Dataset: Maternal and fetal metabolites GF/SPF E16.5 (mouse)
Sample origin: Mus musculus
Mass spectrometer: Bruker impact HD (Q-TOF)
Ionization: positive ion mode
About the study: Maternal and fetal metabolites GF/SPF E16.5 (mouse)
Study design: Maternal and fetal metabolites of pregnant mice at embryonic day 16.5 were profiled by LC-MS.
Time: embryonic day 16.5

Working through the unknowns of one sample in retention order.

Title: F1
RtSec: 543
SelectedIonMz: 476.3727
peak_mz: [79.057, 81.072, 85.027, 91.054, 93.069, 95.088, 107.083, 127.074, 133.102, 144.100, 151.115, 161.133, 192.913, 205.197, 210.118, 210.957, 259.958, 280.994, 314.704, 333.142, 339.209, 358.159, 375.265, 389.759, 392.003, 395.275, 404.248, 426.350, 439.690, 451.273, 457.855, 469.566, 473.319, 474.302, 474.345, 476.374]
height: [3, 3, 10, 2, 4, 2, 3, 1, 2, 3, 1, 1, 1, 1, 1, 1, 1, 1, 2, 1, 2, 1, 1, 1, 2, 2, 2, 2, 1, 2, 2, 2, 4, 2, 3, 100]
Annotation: Best ion formula, uncertain: C29H50NO4+.

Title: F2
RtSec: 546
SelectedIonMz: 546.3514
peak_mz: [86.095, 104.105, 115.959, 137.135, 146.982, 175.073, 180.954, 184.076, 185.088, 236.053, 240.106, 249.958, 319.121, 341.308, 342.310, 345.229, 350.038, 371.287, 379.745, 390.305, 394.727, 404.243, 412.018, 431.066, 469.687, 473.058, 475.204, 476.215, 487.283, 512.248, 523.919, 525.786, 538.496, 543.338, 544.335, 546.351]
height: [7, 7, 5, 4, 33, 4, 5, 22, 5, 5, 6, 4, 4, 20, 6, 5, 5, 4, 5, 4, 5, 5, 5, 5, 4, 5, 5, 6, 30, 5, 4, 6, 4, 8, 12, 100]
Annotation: Best ion formula, uncertain: C26H54NNaO7P+.

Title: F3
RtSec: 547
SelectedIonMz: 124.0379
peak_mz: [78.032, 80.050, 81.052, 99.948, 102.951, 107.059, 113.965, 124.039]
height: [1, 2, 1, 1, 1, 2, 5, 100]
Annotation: Composition C6H6NO2+; not identified further. This scan alone may not settle the call.

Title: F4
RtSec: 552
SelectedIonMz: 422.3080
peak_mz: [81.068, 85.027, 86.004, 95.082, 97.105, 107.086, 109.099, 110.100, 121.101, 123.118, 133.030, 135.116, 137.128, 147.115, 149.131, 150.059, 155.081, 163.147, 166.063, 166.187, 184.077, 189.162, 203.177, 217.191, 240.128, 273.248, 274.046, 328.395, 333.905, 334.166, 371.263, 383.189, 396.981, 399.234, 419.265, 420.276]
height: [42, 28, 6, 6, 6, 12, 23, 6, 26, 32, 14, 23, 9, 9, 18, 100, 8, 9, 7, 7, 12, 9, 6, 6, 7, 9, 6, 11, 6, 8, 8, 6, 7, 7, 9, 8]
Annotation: Low-mass fragments fit 163.147 C12H19+, 135.116 C10H15+, 121.101 C9H13+. No formula scored well. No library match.

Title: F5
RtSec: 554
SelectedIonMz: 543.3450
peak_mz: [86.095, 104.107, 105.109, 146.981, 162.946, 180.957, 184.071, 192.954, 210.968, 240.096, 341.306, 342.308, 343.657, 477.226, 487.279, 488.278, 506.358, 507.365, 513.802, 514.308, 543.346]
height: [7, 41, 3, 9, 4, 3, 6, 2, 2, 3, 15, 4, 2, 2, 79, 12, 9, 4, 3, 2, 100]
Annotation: Precursor loses C4H8 to 487.279. Low-mass fragments fit 104.107 C5H14NO+, 86.095 C5H12N+. No formula scored well. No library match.

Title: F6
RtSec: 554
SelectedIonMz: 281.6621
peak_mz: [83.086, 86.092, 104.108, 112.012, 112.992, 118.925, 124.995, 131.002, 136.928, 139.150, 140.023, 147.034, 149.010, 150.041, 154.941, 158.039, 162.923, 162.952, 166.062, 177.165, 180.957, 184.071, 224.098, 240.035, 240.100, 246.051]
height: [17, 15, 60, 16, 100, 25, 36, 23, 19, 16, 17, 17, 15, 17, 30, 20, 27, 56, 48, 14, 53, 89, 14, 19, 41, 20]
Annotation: No formula scored well. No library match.

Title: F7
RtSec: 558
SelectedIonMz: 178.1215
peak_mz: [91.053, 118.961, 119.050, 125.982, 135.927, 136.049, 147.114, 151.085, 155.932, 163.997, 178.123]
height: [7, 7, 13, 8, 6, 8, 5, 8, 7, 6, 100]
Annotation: Composition C11H16NO+; not identified further. This scan alone may not settle the call.

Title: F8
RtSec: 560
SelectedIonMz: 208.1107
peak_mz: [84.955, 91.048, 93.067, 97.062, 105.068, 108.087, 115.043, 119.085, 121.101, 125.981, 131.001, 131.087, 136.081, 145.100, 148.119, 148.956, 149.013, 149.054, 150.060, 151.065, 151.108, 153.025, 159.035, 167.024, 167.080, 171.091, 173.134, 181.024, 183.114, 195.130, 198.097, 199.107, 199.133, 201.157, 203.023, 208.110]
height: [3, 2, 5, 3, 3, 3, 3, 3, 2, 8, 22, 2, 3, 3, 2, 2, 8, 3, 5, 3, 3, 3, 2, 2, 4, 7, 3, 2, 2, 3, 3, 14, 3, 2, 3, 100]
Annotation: Low-mass fragments fit 119.085 C9H11+. No formula scored well. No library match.
